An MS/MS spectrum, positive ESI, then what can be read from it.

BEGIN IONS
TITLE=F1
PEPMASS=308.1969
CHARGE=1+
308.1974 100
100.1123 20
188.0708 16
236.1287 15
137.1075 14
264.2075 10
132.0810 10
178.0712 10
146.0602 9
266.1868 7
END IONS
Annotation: Composition C16H26N3O3+; not identified further. Class: Carboxylic acids and derivatives. This scan alone may not settle the call. Observed at 0.9 min.
Peak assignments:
308.1974 C16H26N3O3+ (precursor)
266.1868 C14H24N3O2+ (C2H2O lost)
264.2075 C15H26N3O+ (CO2 lost)
236.1287 C13H18NO3+ (C3H8N2 lost)
146.0602 C9H8NO+
137.1075 C8H13N2+
132.0810 C9H10N+
100.1123 C6H14N+

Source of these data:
Species: Mus musculus
Mass spectrometer: Q Exactive
Run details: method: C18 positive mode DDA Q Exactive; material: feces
Project: Maternal Infant Mouse Antibiotics
Keywords: antibiotics, milk
Repository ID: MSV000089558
